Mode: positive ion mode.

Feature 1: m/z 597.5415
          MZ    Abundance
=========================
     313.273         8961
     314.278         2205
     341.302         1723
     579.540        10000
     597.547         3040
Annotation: Best ion formula, uncertain: C37H73O5+. Another ion of the same compound would help confirm this. Eluted at 8.4 min.

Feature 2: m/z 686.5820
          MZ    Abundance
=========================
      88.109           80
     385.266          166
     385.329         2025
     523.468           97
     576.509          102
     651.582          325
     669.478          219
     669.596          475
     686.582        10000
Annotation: Composition C42H81KNO3+; not identified further. Another ion of the same compound would help confirm this. Eluted at 8.5 min.

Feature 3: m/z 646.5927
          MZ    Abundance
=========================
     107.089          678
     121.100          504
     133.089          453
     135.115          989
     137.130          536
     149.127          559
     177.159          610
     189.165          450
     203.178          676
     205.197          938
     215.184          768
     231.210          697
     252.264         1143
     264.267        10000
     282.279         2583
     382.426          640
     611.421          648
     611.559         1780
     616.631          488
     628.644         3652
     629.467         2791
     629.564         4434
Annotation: Neutral losses: NH3 to 629.564, H2O + NH3 to 611.559. No confident formula. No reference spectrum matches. Eluted at 9.0 min.

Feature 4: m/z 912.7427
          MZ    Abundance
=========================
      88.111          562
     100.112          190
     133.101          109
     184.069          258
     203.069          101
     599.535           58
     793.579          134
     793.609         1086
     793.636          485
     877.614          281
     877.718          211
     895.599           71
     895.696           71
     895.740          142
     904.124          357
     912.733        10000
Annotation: By mass alone: 133.101 C10H13+, 100.112 C6H14N+, 88.111 C5H14N+. No confident formula. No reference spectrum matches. Eluted at 9.0 min.

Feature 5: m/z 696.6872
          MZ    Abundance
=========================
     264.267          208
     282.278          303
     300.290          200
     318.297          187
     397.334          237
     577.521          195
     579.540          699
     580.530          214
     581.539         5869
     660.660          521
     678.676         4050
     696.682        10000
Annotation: Composition C44H90NO4+; not identified further. Eluted at 9.0 min.

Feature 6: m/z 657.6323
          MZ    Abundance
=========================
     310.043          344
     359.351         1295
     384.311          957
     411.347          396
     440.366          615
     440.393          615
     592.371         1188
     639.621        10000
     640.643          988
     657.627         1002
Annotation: Neutral losses: H2O to 639.621. Candidate ion formulas, none certain: C43H81N2O2+ 0.34. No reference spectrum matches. Eluted at 9.2 min.

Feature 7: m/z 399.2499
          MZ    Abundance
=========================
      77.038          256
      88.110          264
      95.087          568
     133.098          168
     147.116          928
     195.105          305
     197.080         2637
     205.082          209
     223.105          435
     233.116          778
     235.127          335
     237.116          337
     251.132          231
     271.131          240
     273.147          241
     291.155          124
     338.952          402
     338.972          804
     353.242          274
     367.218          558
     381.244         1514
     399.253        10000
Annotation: Neutral losses: CH2O2 to 353.242. By mass alone: 77.038 C6H5+. No confident formula. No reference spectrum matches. Eluted at 9.5 min.

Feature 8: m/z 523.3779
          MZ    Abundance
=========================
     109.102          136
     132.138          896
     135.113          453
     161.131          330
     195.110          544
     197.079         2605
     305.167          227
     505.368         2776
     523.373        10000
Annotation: Neutral losses: H2O to 505.368. By mass alone: 132.138 C7H18NO+. No confident formula. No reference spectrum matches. Eluted at 9.5 min.

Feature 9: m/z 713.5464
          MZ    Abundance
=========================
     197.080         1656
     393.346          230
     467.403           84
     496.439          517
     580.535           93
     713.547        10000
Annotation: Candidate ion formulas, none certain: C41H78O7P+ 0.40. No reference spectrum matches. Eluted at 9.5 min.

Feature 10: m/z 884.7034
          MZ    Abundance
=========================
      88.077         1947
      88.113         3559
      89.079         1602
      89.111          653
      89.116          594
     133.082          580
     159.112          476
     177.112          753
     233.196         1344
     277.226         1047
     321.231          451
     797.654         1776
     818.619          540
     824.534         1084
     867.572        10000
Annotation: By mass alone: 88.113 C5H14N+, 88.077 C4H10NO+. No confident formula. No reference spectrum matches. Eluted at 9.5 min.

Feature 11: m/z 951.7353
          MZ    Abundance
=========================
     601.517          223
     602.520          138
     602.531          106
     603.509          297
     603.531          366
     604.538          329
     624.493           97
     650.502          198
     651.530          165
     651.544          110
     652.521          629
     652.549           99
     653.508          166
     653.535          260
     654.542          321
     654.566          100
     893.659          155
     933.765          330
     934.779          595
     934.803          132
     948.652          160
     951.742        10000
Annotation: Best ion formula, uncertain: C61H100NaO6+. Eluted at 10.2 min.
Peaks: 893.659 = C57H90NaO6+ (C4H10 lost); 951.742 = C61H100NaO6+ precursor

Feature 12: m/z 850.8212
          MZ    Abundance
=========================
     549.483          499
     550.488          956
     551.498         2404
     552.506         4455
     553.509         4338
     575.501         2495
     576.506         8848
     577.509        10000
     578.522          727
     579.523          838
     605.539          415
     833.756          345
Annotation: Best ion formula, uncertain: C54H108NO5+. The call may need more than this one scan. Some main peaks are unassigned, so the spectrum may be mixed. Eluted at 10.4 min.

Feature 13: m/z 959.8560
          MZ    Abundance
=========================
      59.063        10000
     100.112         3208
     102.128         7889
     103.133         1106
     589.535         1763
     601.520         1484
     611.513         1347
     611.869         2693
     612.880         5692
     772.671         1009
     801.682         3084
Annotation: By mass alone: 102.128 C6H16N+, 100.112 C6H14N+. No confident formula. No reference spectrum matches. Eluted at 10.4 min.

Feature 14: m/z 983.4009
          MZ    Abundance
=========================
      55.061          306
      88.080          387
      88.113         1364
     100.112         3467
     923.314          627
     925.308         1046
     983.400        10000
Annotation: By mass alone: 100.112 C6H14N+, 88.113 C5H14N+. No confident formula. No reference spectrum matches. Eluted at 10.5 min.

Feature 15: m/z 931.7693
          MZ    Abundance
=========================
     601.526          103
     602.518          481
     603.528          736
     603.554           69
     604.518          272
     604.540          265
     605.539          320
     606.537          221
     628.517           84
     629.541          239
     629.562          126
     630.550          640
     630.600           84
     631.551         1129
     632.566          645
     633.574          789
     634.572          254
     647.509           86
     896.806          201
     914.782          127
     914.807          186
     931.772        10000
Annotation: Composition C59H104NaO6+; not identified further. Class: Glycerolipids. Another ion of the same compound would help confirm this. Eluted at 10.6 min.
Peaks: 603.528 = C37H72NaO4+; 603.554 = C36H75O6+; 633.574 = C39H78NaO4+; 931.772 = C59H104NaO6+ precursor

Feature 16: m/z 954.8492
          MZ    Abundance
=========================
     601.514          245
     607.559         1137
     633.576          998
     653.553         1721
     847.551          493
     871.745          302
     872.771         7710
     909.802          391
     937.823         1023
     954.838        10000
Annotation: Best ion formula, uncertain: C61H112NO6+. Class: Glycerolipids. Eluted at 10.8 min.
Peaks: 633.576 = C41H77O4+; 653.553 = C43H73O4+; 872.771 = C55H102NO6+ (C6H10 lost); 937.823 = C61H109O6+ (NH3 lost); 954.838 = C61H112NO6+ precursor

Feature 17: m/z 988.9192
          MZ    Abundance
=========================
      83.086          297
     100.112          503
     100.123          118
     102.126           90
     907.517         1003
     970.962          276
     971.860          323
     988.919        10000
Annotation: By mass alone: 100.112 C6H14N+, 83.086 C6H11+. No confident formula. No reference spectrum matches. Eluted at 11.0 min.

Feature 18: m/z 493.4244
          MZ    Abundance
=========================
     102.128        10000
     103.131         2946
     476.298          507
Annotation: Best ion formula, uncertain: C31H57O4+. May be an in-source fragment. Eluted at 11.1 min.

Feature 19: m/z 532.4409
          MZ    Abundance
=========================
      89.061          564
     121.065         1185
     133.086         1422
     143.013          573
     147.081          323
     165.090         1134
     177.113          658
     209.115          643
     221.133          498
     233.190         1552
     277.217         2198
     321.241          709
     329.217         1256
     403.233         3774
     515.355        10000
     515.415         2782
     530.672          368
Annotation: Neutral losses: NH3 to 515.415. By mass alone: 89.061 C4H9O2+. No confident formula. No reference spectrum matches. Eluted at 11.1 min.

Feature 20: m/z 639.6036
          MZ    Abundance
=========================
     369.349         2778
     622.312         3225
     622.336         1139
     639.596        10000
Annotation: Best ion formula, uncertain: C44H79O2+. Eluted at 11.1 min.

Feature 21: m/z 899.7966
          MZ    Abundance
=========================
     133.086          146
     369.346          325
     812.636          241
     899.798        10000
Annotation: Best ion formula, uncertain: C56H108NaO6+. Eluted at 11.2 min.

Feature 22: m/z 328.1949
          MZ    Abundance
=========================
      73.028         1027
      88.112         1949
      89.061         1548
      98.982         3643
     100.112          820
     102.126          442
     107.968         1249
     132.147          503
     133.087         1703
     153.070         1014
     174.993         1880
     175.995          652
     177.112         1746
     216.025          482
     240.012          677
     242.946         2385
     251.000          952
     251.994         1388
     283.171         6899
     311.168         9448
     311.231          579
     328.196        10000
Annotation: Neutral losses: NH3 to 311.168. By mass alone: 100.112 C6H14N+, 88.112 C5H14N+, 73.028 C3H5O2+. No confident formula. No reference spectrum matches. Eluted at 11.2 min.

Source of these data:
Source: Rattus norvegicus
Material: isolated skeletal muscle mitochondria (gastrocnemius)
Strain: high capacity runner (HCR)
Treatment: rest (no exercise)
Method: positive mode
Data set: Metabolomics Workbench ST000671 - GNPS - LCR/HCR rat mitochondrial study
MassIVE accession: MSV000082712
